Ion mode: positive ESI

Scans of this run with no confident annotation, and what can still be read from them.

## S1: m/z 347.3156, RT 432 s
85.1009 10 C6H13+
89.0595 73
90.0679 7
99.1155 4
107.0694 6 C4H11O3+
113.1323 3
133.0860 28
141.1616 4
151.0970 100 C6H15O4+
152.1033 5
155.1738 2
197.2223 4
285.2856 2
347.3144 14 C20H43O4+ precursor
Likely 2-[2-(2-tetradecoxyethoxy)ethoxy]ethanol, CCCCCCCCCCCCCCOCCOCCOCCO or a close isomer (C20H42O4, [M+H]+). Class: Organooxygen compounds. Estimated probability 0.72.
Structure candidates for C20H42O4 [M+H]+, most likely first: 0.72 2-[2-(2-tetradecoxyethoxy)ethoxy]ethanol, CCCCCCCCCCCCCCOCCOCCOCCO; 0.28 other

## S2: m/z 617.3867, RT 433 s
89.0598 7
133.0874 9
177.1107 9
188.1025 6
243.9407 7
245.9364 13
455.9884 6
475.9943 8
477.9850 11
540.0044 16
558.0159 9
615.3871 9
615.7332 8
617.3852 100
Tentative composition C30H58NaO11+. The call may need more than this one scan.

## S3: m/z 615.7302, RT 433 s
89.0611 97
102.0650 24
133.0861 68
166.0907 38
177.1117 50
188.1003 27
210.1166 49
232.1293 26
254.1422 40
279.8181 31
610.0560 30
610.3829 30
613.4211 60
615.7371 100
Small ions: 133.0861 C6H13O3+. No formula scored well. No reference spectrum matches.

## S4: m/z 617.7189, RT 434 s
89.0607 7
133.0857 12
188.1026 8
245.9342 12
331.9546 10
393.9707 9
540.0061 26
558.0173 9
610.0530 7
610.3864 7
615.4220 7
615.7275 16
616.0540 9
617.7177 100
Reads as inorganic or metal-containing ion. Estimated probability 0.80.

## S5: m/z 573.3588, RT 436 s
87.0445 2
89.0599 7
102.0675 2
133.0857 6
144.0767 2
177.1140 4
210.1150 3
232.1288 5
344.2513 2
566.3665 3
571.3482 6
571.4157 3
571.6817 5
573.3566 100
Small ions: 144.0767 C5H10N3O2+, 133.0857 C6H13O3+, 89.0599 C4H9O2+, 87.0445 C4H7O2+. No formula scored well. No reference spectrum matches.

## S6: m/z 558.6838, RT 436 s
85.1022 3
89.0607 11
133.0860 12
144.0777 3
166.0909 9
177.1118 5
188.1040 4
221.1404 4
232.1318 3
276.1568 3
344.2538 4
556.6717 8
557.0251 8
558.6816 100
Small ions: 133.0860 C6H13O3+. No formula scored well. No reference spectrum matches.

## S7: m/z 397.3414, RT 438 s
113.0714 5 C5H9N2O+
114.0552 52 C5H8NO2+
115.0576 3
131.0814 100 C5H11N2O2+
132.0844 4
310.3094 2
397.3433 70 C23H45N2O3+ precursor
Likely formula C23H44N2O3 ([M+H]+, ion C23H45N2O3+). Estimated probability 0.79.
Structure candidates for C23H44N2O3 [M+H]+, most likely first: 0.16 CCCCCCCCCCCCCCCCCC(=O)NCCN1CCOC1=O (in silico); 0.84 other

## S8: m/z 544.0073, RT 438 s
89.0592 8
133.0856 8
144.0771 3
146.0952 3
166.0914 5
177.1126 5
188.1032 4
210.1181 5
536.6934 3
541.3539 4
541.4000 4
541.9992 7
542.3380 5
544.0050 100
Small ions: 133.0856 C6H13O3+, 89.0592 C4H9O2+. No formula scored well. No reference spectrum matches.

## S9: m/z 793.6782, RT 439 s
114.0547 9 C5H8NO2+
131.0813 39 C5H11N2O2+
132.0847 2
397.3428 100 C23H45N2O3+
398.3460 30
399.3488 4
Tentative composition C46H89N4O6+. This ion alone may not settle the call. Estimated probability 0.71.

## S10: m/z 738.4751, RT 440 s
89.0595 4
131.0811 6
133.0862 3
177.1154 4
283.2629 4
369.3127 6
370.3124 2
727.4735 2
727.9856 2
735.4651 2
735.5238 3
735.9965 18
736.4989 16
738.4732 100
Small ions: 133.0862 C6H13O3+, 131.0811 C5H11N2O2+, 89.0595 C4H9O2+. No formula scored well. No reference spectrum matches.

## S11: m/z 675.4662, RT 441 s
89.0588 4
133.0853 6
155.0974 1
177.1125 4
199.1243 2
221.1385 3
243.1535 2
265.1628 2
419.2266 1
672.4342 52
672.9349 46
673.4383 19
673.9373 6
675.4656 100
Tentative composition C34H68NaO11+. Some main peaks are unassigned, so the spectrum may be mixed.

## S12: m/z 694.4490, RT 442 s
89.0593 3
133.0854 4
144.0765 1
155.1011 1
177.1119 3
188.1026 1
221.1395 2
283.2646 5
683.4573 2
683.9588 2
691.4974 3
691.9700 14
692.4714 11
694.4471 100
Small ions: 144.0765 C5H10N3O2+, 89.0593 C4H9O2+. No formula scored well. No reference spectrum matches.

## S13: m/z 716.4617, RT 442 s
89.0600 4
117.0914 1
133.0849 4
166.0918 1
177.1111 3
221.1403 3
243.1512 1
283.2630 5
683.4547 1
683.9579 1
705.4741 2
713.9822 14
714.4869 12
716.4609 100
Tentative composition C34H70NO12S+. A better scan would help confirm this.

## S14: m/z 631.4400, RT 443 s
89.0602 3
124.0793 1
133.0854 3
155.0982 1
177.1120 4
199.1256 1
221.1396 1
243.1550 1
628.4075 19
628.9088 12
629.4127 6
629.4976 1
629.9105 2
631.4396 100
Tentative composition C32H64NaO10+.

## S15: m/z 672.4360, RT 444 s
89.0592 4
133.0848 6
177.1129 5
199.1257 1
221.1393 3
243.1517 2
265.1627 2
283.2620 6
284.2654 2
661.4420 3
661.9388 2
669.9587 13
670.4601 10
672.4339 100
Small ions: 89.0592 C4H9O2+. No formula scored well. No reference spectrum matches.
